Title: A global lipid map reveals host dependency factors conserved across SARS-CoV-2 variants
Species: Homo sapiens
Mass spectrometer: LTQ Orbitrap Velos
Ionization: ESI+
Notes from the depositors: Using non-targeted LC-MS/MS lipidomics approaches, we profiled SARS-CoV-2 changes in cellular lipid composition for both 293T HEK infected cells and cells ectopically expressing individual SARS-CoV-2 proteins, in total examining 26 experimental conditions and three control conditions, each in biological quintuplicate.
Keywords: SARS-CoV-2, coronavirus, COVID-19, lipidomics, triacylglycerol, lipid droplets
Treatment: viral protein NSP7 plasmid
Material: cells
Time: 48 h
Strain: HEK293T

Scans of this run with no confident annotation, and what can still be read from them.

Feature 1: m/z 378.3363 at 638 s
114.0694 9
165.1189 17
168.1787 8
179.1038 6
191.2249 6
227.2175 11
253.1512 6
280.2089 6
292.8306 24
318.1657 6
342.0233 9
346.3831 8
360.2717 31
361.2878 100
Ion formula probably C22H45NNaO2+. Another ion of the same compound would help confirm this. Some main peaks are unassigned, so the spectrum may be mixed.

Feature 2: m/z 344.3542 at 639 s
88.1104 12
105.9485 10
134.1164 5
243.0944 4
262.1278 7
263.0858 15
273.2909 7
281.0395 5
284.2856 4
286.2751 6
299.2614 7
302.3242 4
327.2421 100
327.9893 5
Ion formula probably C21H46NO2+. Some main peaks are unassigned, so the spectrum may be mixed.

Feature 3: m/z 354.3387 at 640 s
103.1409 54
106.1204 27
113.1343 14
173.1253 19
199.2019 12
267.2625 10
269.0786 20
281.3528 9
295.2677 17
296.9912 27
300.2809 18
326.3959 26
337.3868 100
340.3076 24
The ion is C22H44NO2+. A better scan would help confirm this. Some main peaks are unassigned, so the spectrum may be mixed.

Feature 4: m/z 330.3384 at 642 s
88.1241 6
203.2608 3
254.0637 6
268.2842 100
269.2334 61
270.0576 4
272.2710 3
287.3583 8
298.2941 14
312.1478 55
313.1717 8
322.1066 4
Ion formula probably C20H44NO2+. Some main peaks are unassigned, so the spectrum may be mixed.

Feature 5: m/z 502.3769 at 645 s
121.0658 47 C8H9O+
133.0870 100
147.0815 8 C10H11O+
165.0925 64 C10H13O2+
177.1134 17
193.8425 9
209.1189 25 C12H17O3+
247.2076 56 C17H27O+
264.2696 13 C18H34N+
271.1559 13 C14H23O5+
288.7703 7
291.2338 58
315.1825 10 C16H27O6+
359.2086 19 C18H31O7+
Tentatively CCCCCCCCCc1ccc(OCCOCCOCCOCCOCCOCCO)cc1 or a related isomer (C27H48O7, [M+NH4]+). Class: Benzene and substituted derivatives. Confidence 0.51.
Structure candidates for C27H48O7 [M+NH4]+, most likely first: CCCCCCCCCc1ccc(OCCOCCOCCOCCOCCOCCO)cc1 0.37; CCCCCCC(C)(C)c1ccc(OCCOCCOCCOCCOCCOCCO)cc1 0.29; CCC(C)CCC(CC)c1ccc(OCCOCCOCCOCCOCCOCCO)cc1 0.04; other 0.30

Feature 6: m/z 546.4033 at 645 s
121.0651 25 C8H9O+
133.0867 100
147.0816 8 C10H11O+
165.0924 38 C10H13O2+
177.1127 21
209.1180 18 C12H17O3+
247.2072 40 C17H27O+
269.0250 5
271.1165 5
271.1590 5
291.2335 63 C19H31O2+
324.0089 5
403.2349 15 C20H35O8+
443.2059 5
Tentatively CCCCCCCCCc1ccc(OCCOCCOCCOCCOCCOCCOCCO)cc1 or a related isomer (C29H52O8, [M+NH4]+). Confidence 0.51.
Structure candidates for C29H52O8 [M+NH4]+, most likely first: CCCCCCCCCc1ccc(OCCOCCOCCOCCOCCOCCOCCO)cc1 0.21; CCCCCCC(C)(C)c1ccc(OCCOCCOCCOCCOCCOCCOCCO)cc1 0.17; other 0.62

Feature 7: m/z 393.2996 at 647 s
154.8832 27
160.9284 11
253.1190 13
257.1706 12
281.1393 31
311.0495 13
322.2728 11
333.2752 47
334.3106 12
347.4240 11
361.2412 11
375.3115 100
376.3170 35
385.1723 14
Ion formula probably C22H42NaO4+. Another ion of the same compound would help confirm this. Some main peaks are unassigned, so the spectrum may be mixed.

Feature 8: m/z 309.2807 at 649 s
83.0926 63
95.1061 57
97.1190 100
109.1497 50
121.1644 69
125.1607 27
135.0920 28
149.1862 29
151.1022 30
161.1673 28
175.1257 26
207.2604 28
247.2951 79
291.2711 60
Ion formula probably C20H37O2+. Some main peaks are unassigned, so the spectrum may be mixed.

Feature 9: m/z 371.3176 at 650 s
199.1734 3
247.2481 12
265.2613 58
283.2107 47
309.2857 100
Ion formula probably C22H43O4+. Some main peaks are unassigned, so the spectrum may be mixed.

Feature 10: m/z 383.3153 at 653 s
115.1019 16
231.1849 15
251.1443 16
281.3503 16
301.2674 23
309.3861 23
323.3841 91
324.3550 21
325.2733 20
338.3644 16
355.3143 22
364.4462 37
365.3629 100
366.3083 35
The ion is C21H44NaO4+. Another ion of the same compound would help confirm this. Some main peaks are unassigned, so the spectrum may be mixed.

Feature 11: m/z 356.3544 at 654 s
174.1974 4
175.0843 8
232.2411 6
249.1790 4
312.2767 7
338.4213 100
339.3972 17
The ion is C22H46NO2+. A better scan would help confirm this. Some main peaks are unassigned, so the spectrum may be mixed.

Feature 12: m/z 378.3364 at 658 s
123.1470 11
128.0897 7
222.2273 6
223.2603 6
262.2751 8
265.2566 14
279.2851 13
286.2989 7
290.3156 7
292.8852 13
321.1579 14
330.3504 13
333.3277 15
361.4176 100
The ion is C22H45NNaO2+. Another ion of the same compound would help confirm this. Some main peaks are unassigned, so the spectrum may be mixed.

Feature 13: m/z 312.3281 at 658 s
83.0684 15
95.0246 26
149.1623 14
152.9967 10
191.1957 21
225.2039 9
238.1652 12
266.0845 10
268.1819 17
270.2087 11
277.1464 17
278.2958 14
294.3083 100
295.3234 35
The ion is C20H42NO+. A better scan would help confirm this. Some main peaks are unassigned, so the spectrum may be mixed.

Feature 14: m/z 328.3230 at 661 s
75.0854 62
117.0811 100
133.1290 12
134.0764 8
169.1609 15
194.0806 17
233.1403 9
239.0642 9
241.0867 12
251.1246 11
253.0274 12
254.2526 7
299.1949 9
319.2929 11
Ion formula probably C20H42NO2+. Some main peaks are unassigned, so the spectrum may be mixed.

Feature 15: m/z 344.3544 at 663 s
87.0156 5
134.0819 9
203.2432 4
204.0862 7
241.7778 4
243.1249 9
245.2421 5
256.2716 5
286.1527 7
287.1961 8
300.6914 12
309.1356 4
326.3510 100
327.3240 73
Ion formula probably C21H46NO2+. Some main peaks are unassigned, so the spectrum may be mixed.

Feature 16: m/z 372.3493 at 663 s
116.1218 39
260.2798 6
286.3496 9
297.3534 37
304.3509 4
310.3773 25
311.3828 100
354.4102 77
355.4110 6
Ion formula probably C22H46NO3+. Some main peaks are unassigned, so the spectrum may be mixed.

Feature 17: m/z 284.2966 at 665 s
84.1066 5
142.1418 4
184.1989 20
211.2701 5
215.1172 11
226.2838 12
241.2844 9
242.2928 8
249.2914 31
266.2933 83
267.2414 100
Ion formula probably C18H38NO+. Some main peaks are unassigned, so the spectrum may be mixed.

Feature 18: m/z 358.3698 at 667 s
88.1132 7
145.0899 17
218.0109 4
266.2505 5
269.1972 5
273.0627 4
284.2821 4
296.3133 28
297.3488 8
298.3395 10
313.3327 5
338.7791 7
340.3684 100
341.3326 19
Ion formula probably C22H48NO2+.

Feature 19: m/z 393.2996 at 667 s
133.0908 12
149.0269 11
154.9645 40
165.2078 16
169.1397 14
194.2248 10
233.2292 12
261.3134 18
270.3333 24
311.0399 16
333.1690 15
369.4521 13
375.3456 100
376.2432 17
Ion formula probably C22H42NaO4+. Another ion of the same compound would help confirm this. Some main peaks are unassigned, so the spectrum may be mixed.

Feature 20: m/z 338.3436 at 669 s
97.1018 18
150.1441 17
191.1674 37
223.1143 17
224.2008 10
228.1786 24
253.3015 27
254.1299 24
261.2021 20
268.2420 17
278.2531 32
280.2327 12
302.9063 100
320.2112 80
Ion formula probably C22H44NO+. A better scan would help confirm this. Some main peaks are unassigned, so the spectrum may be mixed.

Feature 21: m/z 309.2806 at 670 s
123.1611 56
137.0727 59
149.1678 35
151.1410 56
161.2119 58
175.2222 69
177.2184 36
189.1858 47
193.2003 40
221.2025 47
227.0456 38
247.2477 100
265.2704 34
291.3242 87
Ion formula probably C20H37O2+. Some main peaks are unassigned, so the spectrum may be mixed.

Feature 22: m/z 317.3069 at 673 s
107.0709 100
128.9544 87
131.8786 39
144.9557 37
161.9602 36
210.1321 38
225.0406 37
Ion formula probably C19H41O3+.

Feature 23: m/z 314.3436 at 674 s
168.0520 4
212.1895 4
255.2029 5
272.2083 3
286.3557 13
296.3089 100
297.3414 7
Ion formula probably C20H44NO+. Confidence 0.79.

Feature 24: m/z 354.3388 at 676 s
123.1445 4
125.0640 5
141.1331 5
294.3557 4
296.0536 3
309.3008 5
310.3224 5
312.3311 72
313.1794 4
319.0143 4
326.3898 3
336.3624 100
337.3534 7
Ion formula probably C22H44NO2+. Some main peaks are unassigned, so the spectrum may be mixed.

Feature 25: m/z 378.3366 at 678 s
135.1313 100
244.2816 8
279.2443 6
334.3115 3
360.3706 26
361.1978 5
The ion is C22H45NNaO2+. Another ion of the same compound would help confirm this. Some main peaks are unassigned, so the spectrum may be mixed.

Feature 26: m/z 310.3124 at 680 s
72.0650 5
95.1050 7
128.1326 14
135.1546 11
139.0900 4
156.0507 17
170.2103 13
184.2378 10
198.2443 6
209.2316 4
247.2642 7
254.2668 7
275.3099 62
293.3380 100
Ion formula probably C20H40NO+. A better scan would help confirm this. Some main peaks are unassigned, so the spectrum may be mixed.

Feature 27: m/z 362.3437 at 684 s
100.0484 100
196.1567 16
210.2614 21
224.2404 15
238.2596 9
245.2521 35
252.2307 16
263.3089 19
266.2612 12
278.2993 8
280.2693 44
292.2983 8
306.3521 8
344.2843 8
Ion formula probably C24H44NO+. Some main peaks are unassigned, so the spectrum may be mixed.

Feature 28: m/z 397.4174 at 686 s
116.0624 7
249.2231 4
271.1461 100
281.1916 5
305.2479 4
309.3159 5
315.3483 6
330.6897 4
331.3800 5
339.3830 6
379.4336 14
Ion formula probably C25H53N2O+. A better scan would help confirm this. Some main peaks are unassigned, so the spectrum may be mixed.

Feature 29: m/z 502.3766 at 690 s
121.0655 51 C8H9O+
133.0867 100
147.0811 8 C10H11O+
165.0921 67 C10H13O2+
177.1127 17
209.1185 33 C12H17O3+
247.2071 46 C17H27O+
264.2693 18 C18H34N+
271.1556 11 C14H23O5+
291.2335 65
299.0185 6
359.2101 23
418.0344 9
459.2908 6
Tentatively CCCCCCCCCc1ccc(OCCOCCOCCOCCOCCOCCO)cc1 or a related isomer (C27H48O7, [M+NH4]+). Class: Benzene and substituted derivatives. Confidence 0.51.
Structure candidates for C27H48O7 [M+NH4]+, most likely first: CCCCCCCCCc1ccc(OCCOCCOCCOCCOCCOCCO)cc1 0.37; CCCCCCC(C)(C)c1ccc(OCCOCCOCCOCCOCCOCCO)cc1 0.29; CCC(C)CCC(CC)c1ccc(OCCOCCOCCOCCOCCOCCO)cc1 0.04; other 0.30
